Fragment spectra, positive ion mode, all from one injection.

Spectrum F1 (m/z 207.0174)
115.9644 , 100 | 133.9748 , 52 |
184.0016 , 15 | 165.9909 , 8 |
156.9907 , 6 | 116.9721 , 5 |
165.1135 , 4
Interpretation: Reads as inorganic or metal-containing ion. This scan alone may not settle the call. (p = 0.78). Observed at 9.6 min.

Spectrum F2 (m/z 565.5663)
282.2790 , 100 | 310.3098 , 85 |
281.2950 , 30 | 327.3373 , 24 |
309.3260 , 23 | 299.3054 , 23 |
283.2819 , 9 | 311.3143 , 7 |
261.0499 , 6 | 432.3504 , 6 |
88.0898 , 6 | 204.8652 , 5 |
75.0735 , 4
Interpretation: [M+H]+ of C36H72N2O2; probably N-[2-(hexadecanoylamino)ethyl]octadecanamide, CCCCCCCCCCCCCCCCCC(=O)NCCNC(=O)CCCCCCCCCCCCCCC or a near isomer. Class: Fatty Acyls. (p = 0.73). Observed at 9.7 min.
Fragment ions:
  281.2950 = C18H37N2+
  282.2790 = C18H36NO+
  299.3054 = C18H39N2O+
  309.3260 = C20H41N2+
  310.3098 = C20H40NO+
  327.3373 = C20H43N2O+
Ranked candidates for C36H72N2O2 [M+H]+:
  N-[2-(hexadecanoylamino)ethyl]octadecanamide, CCCCCCCCCCCCCCCCCC(=O)NCCNC(=O)CCCCCCCCCCCCCCC, p=0.73
  other, p=0.27

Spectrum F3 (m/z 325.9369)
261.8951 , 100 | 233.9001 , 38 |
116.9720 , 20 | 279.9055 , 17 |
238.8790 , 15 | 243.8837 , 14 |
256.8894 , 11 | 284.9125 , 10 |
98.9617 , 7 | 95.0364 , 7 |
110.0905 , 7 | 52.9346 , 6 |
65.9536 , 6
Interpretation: Reads as inorganic or metal-containing ion. (p = 0.80). Observed at 9.7 min.

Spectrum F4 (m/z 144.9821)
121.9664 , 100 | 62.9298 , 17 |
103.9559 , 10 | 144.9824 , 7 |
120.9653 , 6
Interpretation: Reads as inorganic or metal-containing ion. (p = 0.80). Observed at 10.1 min.

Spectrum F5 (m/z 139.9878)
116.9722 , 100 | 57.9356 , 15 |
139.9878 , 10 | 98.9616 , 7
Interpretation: Reads as inorganic or metal-containing ion. (p = 0.80). Observed at 10.4 min.

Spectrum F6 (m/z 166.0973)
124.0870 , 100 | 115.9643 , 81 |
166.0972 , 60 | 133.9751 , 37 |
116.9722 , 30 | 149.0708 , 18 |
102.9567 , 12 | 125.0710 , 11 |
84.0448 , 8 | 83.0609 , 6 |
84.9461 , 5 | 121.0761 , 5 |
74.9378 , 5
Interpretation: Composition C8H12N3O+; not identified further. This scan alone may not settle the call. Observed at 11.7 min.

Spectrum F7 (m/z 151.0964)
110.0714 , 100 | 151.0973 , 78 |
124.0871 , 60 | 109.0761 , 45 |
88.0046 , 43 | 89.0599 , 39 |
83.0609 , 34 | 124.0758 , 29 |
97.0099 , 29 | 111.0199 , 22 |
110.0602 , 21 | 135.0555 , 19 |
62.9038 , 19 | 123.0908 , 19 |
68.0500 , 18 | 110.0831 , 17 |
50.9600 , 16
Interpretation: Small ions: 124.0871 C6H10N3+, 110.0714 C5H8N3+, 109.0761 C6H9N2+, 89.0599 C4H9O2+, 83.0609 C4H7N2+, 68.0500 C4H6N+. Often a marker: 110.0714 (histidine immonium), 89.0599 (polyethylene glycol unit); isomers are possible. No formula scored well. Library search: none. Observed at 11.7 min.

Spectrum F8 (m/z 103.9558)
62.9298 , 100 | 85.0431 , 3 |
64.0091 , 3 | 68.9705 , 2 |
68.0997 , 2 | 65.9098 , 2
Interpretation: Reads as inorganic or metal-containing ion. This scan alone may not settle the call. (p = 0.75). Observed at 11.7 min.

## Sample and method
Sample origin: Rattus norvegicus
Acquired on: Q Exactive
Sample: strain: Sprague Dawley; extract: methanol-water methanol-water (1:1); latitude and longitude as deposited: 42.06 N, 87.67 W; material: feces; time: time point 1; treatment: prebiotic diet (GOS and polydextrose); method: C18 reverse phase, positive mode, Q Exactive
Project: ONR Primary - Stool and Plasma
